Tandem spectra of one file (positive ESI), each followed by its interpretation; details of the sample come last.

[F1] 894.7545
strong (>30%): 877.7750 573.5260 [C38H69O3+] 575.4918 [C36H65NO4+•]
medium (5-30%): 623.5090 [C37H69NO6+•] 597.5067 [C36H69O6+] 595.4964 599.5450 601.5314 [C43H69O+] 621.5358 859.8890
Call: Ion formula C57H100NO6+; adduct and structure open. Estimated probability 0.98. Elutes at 1605 s.

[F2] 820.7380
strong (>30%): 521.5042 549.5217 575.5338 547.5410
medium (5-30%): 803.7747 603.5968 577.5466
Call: Ion formula C51H98NO6+; adduct and structure open. This scan alone may not settle the call. Elutes at 1631 s.

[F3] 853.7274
strong (>30%): 853.7306 [C55H97O6+ (precursor)] 597.4893 [C39H65O4+]
medium (5-30%): 541.4636 [C36H61O3+] 523.4525 [C36H59O2+] 598.4933 313.2748 [C19H37O3+] 95.0855 [C7H11+] 261.2221 [C18H29O+] 109.1013 [C8H13+] 599.5070 615.4988 [C39H67O5+] 135.1172 [C10H15+] 121.1015 [C9H13+] 123.1171 [C9H15+] 613.4827 [C39H65O5+] 542.4662 571.4744 [C37H63O4+] 524.4559 259.2064 [C18H27O+] 835.7202 [C55H95O5+ (H2O lost)] 149.1330 [C11H17+]
weak (<5%): 147.1173 [C11H15+] 161.1331 [C12H17+] 133.1016 [C10H13+] 543.4793 [C36H63O3+] 97.1012 [C7H13+] 317.2484 [C21H33O2+] 173.1330 [C13H17+] 159.1174 [C12H15+] 575.5050 [C37H67O4+] 600.5090 239.2377 [C16H31O+] 137.1329 [C10H17+] 163.1487 [C12H19+] 175.1486 [C13H19+] 93.0698 [C7H9+]
Call: Best ion formula, uncertain: C55H97O6+. Estimated probability 0.69. Elutes at 1617 s.

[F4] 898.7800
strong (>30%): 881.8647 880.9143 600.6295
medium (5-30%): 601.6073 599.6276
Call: Best ion formula, uncertain: C57H102NO6+. What was isolated is the M+2 isotope of that ion. Elutes at 1612 s.

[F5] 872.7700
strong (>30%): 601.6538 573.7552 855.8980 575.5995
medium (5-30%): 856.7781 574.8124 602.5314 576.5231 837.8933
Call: Best ion formula, uncertain: C55H102NO6+. Elutes at 1634 s.

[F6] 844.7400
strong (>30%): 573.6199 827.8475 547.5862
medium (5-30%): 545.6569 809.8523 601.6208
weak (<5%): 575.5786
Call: Ion formula C53H98NO6+; adduct and structure open. This scan alone may not settle the call. Elutes at 1602 s.

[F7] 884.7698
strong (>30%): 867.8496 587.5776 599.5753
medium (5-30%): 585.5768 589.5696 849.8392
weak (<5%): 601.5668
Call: Best ion formula, uncertain: C56H102NO6+. Much of the strong signal is not assigned to this ion. Elutes at 1625 s.

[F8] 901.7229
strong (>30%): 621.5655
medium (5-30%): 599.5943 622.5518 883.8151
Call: Ion formula C57H98NaO6+; adduct and structure open. This scan alone may not settle the call. Elutes at 1613 s.

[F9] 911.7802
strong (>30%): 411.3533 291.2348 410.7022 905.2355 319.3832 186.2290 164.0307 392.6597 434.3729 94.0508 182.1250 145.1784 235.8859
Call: Best ion formula, uncertain: C57H103N2O6+. Another ion of the same compound would help confirm this. Elutes at 1613 s.

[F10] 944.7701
strong (>30%): 599.5484 927.7808 623.5423 625.5270
medium (5-30%): 645.5090 [C40H69O6+] 649.5281 [C39H71NO6+•] 647.5465 [C40H73NO5+•] 601.5494 339.3204 909.8536 597.5710
weak (<5%): 311.2228 [C18H31O4+]
Call: Ion formula C61H102NO6+; adduct and structure open. This scan alone may not settle the call. Estimated probability 0.90. Elutes at 1600 s.

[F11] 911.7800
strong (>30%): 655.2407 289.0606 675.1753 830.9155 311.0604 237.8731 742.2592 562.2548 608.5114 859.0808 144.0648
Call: Best ion formula, uncertain: C57H103N2O6+. Another ion of the same compound would help confirm this. Elutes at 1623 s.

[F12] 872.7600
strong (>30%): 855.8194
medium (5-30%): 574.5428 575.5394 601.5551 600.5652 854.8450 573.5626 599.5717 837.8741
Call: Best ion formula, uncertain: C55H100NO6+. What was isolated is the M+2 isotope of that ion. Elutes at 1609 s.

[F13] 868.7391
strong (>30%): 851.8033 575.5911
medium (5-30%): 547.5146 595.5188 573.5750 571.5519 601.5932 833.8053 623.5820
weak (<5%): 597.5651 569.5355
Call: Best ion formula, uncertain: C55H98NO6+. Much of the strong signal is not assigned to this ion. Elutes at 1600 s.

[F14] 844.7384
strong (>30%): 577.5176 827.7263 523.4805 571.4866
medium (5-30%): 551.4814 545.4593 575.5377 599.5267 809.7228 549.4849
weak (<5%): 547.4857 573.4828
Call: Best ion formula, uncertain: C53H98NO6+. Elutes at 1630 s.

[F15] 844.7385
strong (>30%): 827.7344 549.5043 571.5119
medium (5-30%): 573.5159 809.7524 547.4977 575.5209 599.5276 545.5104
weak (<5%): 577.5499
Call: Best ion formula, uncertain: C53H98NO6+. Elutes at 1619 s.

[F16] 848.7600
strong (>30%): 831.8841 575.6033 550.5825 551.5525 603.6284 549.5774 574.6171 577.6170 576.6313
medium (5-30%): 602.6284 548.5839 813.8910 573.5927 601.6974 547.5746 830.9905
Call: Best ion formula, uncertain: C53H100NO6+. What was isolated is the M+2 isotope of that ion. Elutes at 1635 s.

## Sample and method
Sample origin: Homo sapiens
MS platform: LTQ Velos ETD
Method: LC-MS/MS lipidomics positive mode
Material: blood plasma
Clinical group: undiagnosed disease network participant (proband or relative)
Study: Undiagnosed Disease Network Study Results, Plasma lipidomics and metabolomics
